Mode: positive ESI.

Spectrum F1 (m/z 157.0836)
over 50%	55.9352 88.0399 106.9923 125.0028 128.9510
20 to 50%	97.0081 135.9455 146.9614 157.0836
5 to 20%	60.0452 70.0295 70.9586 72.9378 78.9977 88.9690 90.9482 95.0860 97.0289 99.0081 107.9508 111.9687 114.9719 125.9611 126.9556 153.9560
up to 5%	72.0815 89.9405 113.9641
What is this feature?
The ion is C6H14NaO3+. This ion alone may not settle the call. Some main peaks are unassigned, so the spectrum may be mixed. It comes off at 0.7 min.

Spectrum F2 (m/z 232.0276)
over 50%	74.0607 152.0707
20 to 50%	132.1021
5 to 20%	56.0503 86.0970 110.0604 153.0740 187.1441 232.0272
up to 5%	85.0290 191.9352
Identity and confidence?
[M+H]+ of C8H9NO5S, probably Paracetamol sulfate, CC(=O)Nc1ccc(OS(=O)(=O)O)cc1. It comes off at 0.6 min.

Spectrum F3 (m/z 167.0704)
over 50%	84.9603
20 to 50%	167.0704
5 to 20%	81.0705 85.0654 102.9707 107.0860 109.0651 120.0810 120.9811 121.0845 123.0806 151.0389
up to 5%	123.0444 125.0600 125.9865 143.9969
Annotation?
Low-mass fragments fit 123.0806 C8H11O+, 109.0651 C7H9O+, 107.0860 C8H11+, 85.0654 C5H9O+, 81.0705 C6H9+. No formula scored well. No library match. It comes off at 0.7 min.

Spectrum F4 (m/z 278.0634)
over 50%	98.9847 [H4O4P+ loss of C6H13NO5] 109.0288 [C6H5O2+ loss of H12NO7P] 127.0392 [C6H7O3+ loss of H10NO6P] 182.0813
20 to 50%	85.0291 [C4H5O2+ loss of C2H12NO7P] 108.0813 219.0578 262.0378
5 to 20%	55.9310 74.0974 77.9910 81.0343 [C5H5O+ loss of CH12NO8P] 81.0736 81.8987 84.0451 99.0445 [C5H7O2+ loss of CH10NO7P] 108.0449 128.0426 140.0712 149.0235 207.0062 [C6H8O6P+ loss of H9NO3] 214.8948 225.0166 [C6H10O7P+ loss of 2 H2O + NH3] 226.0715 227.1002 236.9411 243.0267 [C6H12O8P+ loss of H2O + NH3] 263.8236
What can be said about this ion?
[M+NH4]+ of C6H13O9P; a weak lead is Glucose 6-phosphate, O=P(O)(O)OCC1OC(O)C(O)C(O)C1O or something close to it. (p = 0.56). It comes off at 0.8 min.
Ranked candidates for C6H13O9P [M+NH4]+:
  Glucose 6-phosphate, O=P(O)(O)OCC1OC(O)C(O)C(O)C1O: 0.61
  other: 0.39

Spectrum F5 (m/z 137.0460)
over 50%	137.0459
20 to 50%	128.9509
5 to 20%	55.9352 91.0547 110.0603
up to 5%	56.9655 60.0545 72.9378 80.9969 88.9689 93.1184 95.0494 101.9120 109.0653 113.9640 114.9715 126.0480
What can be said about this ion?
Tentative composition C5H5N4O+. A better scan would help confirm this. It comes off at 0.8 min.

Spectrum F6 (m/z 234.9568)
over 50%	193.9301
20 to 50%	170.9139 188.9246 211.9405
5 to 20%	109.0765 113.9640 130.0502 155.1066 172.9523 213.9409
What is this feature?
Likely inorganic or metal-containing ion. (p = 0.80). It comes off at 0.7 min.

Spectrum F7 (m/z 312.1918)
over 50%	70.0658 [C4H8N+] 169.1336 [C9H17N2O+ loss of C6H9NO3] 197.1285 [C10H17N2O2+ loss of C5H9NO2]
20 to 50%	116.0709 [C5H10NO2+ loss of C10H16N2O2]
5 to 20%	137.0458 170.1371
up to 5%	198.1321
What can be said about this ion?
[M+H]+ of C15H25N3O4; a weak lead is Pro-Val-Pro, CC(C)C(NC(=O)C1CCCN1)C(=O)N1CCCC1C(=O)O or something close to it. Likely class: Carboxylic acids and derivatives. (p = 0.61). It comes off at 0.8 min.
Ranked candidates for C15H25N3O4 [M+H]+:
  Pro-Val-Pro, CC(C)C(NC(=O)C1CCCN1)C(=O)N1CCCC1C(=O)O: 0.61
  Val-pro-pro, CC(C)C(N)C(=O)N1CCCC1C(=O)N1CCCC1C(=O)O: 0.06
  other: 0.33

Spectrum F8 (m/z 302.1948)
over 50%	102.0918 [C5H12NO+] 302.1963 [C15H28NO5+ (precursor)]
20 to 50%	86.0971 [C5H12N+] 123.1171 [C9H15+ loss of C6H13NO5] 152.0705 [C8H10NO2+ loss of C7H18O3]
5 to 20%	62.0609 [C2H8NO+] 72.0814 [C4H10N+] 81.0705 [C6H9+] 103.0952 126.0551 [C6H8NO2+ loss of C9H20O3] 134.0601 [C8H8NO+ loss of C7H20O4] 185.1650 213.1598 220.0370
up to 5%	84.0813 [C5H10N+] 97.0654 [C6H9O+] 186.1679 206.0207
Best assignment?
Likely formula C15H27NO5 ([M+H]+, ion C15H28NO5+). (p = 0.75). It comes off at 0.8 min.

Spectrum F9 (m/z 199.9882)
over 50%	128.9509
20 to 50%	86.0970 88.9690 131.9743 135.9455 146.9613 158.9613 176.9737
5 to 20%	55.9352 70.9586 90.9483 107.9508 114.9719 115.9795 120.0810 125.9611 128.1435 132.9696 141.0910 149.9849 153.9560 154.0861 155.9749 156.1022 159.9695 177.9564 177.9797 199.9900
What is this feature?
Likely inorganic or metal-containing ion. (p = 0.80). It comes off at 0.7 min.

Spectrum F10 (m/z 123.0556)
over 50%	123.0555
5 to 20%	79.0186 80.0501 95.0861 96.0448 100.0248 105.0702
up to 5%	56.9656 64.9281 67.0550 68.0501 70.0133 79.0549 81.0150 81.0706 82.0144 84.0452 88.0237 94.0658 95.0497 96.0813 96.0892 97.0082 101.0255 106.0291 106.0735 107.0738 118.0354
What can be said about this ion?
[M+H]+ of C6H6N2O, probably Nicotinamide, NC(=O)c1cccnc1. It comes off at 0.7 min.

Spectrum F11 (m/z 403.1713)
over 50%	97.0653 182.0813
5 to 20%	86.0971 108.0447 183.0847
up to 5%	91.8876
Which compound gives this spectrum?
Low-mass fragments fit 108.0447 C6H6NO+, 97.0653 C6H9O+, 86.0971 C5H12N+. No formula scored well. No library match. It comes off at 0.6 min.

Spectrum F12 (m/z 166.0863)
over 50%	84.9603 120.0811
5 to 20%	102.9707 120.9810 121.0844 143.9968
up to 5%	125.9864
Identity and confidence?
[M+H]+ of C9H11NO2, probably Phenylalanine, NC(Cc1ccccc1)C(=O)O. Some main peaks are unassigned, so the spectrum may be mixed. It comes off at 0.7 min.

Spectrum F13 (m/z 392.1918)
over 50%	149.0234 [C8H5O3+]
5 to 20%	57.0707 [C4H9+] 70.0659 71.0862 [C5H11+] 150.0269 167.0339 [C8H7O4+] 167.0704 [C9H11O3+]
What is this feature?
Tentative composition C17H30NO9+. (p = 0.60). It comes off at 0.7 min.

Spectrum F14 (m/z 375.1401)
over 50%	182.0813 [C9H12NO3+ loss of C6H11NO6]
5 to 20%	108.0448 [C6H6NO+] 183.0847
Best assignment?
[M+NH4]+ of C15H19NO9; a weak lead is COc1cc(NC(C)=O)ccc1OC1OC(C(=O)O)C(O)C(O)C1O or something close to it. Likely class: Organooxygen compounds. (p = 0.63). It comes off at 0.6 min.
Ranked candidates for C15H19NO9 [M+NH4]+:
  COc1cc(NC(C)=O)ccc1OC1OC(C(=O)O)C(O)C(O)C1O: 0.63
  COc1ccc(NC(C)=O)cc1OC1OC(C(=O)O)C(O)C(O)C1O (in silico): 0.05
  other: 0.32

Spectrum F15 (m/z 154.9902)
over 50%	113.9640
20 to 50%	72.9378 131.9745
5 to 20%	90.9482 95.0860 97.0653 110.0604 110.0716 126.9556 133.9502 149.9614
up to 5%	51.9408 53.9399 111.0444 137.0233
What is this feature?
Likely inorganic or metal-containing ion. (p = 0.80). It comes off at 0.8 min.

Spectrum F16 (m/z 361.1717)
over 50%	86.0970 [C5H12N+] 88.0399 [C3H6NO2+] 185.0557 [C7H9N2O4+ loss of C7H16N2O3] 230.0771 [C8H12N3O5+ loss of C6H13NO2]
20 to 50%	143.0453 [C5H7N2O3+] 212.0665 [C8H10N3O4+ loss of C6H15NO3] 213.0507 [C8H9N2O5+ loss of C6H16N2O2] 280.1292 [C13H18N3O4+ loss of CH7NO3] 298.1398 [C13H20N3O5+ loss of CH5NO2]
5 to 20%	70.0294 [C3H4NO+] 72.0814 [C4H10N+] 87.0558 [C3H7N2O+] 115.0505 [C4H7N2O2+] 132.1020 [C6H14NO2+] 166.0863 [C9H12NO2+ loss of C5H13N3O5] 167.0452 [C7H7N2O3+ loss of C7H18N2O4] 183.1130 [C9H15N2O2+ loss of C5H10N2O5] 195.0400 [C8H7N2O4+ loss of C6H18N2O3] 201.1233 [C9H17N2O3+ loss of C5H8N2O4] 202.0824 [C7H12N3O4+ loss of C7H13NO3] 212.0917 [C10H14NO4+ loss of C4H11N3O3] 229.1182 [C10H17N2O4+ loss of C4H8N2O3] 238.1187 [C11H16N3O3+ loss of C3H9NO4] 263.1031 [C13H15N2O4+ loss of CH10N2O3] 299.1432 326.1347 [C14H20N3O6+ loss of H2O + NH3] 344.1457 [C14H22N3O7+ loss of NH3] 361.1707 [C14H25N4O7+ (precursor)]
Identity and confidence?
[M+H]+ of C14H24N4O7; a weak lead is Asp-Asn-Ile, CCC(C)C(NC(=O)C(CC(N)=O)NC(=O)C(N)CC(=O)O)C(=O)O or something close to it. Likely class: Polypeptides. (p = 0.52). It comes off at 0.7 min.
Ranked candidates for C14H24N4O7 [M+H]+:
  Asp-Asn-Ile, CCC(C)C(NC(=O)C(CC(N)=O)NC(=O)C(N)CC(=O)O)C(=O)O: 0.41
  Asn-Asp-Ile, CCC(C)C(NC(=O)C(CC(=O)O)NC(=O)C(N)CC(N)=O)C(=O)O: 0.03
  Asp-Asn-Leu, CC(C)CC(NC(=O)C(CC(N)=O)NC(=O)C(N)CC(=O)O)C(=O)O: 0.03
  other: 0.53

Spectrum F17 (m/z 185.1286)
over 50%	126.0915 [C7H12NO+ loss of C2H5NO]
20 to 50%	125.1075 [C7H13N2+ loss of C2H4O2]
5 to 20%	98.0605 [C5H8NO+ loss of C4H9NO] 100.0761 [C5H10NO+ loss of C4H7NO] 127.0948 143.1180 [C7H15N2O+ loss of C2H2O] 163.9403 185.1285 [C9H17N2O2+ (precursor)]
up to 5%	55.9352 128.9509
What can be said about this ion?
Likely formula C9H16N2O2 ([M+H]+, ion C9H17N2O2+). (p = 0.87). It comes off at 0.7 min.
Ranked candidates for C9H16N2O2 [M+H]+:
  N-[3-(2-oxopyrrolidin-1-yl)propyl]acetamide, CC(=O)NCCCN1CCCC1=O: 0.51
  other: 0.49

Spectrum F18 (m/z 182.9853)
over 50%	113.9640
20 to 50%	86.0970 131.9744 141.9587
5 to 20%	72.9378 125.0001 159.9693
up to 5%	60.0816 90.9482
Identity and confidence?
Likely inorganic or metal-containing ion. (p = 0.80). It comes off at 0.7 min.

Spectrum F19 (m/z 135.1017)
over 50%	73.0655 [C4H9O+ loss of C2H6O2]
5 to 20%	74.0244 89.0603 [C4H9O2+ loss of C2H6O]
up to 5%	74.0688 88.0398
Best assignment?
[M+H]+ of C6H14O3, probably 2-(2-Ethoxyethoxy)ethanol, CCOCCOCCO. Likely class: Organooxygen compounds. (p = 0.80). It comes off at 0.8 min.
Ranked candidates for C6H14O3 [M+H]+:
  2-(2-Ethoxyethoxy)ethanol, CCOCCOCCO: 0.80
  other: 0.20

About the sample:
Organism: Homo sapiens
Mass spectrometer: Q Exactive
Study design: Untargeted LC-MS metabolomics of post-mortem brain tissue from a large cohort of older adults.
Material: brain tissue
Title: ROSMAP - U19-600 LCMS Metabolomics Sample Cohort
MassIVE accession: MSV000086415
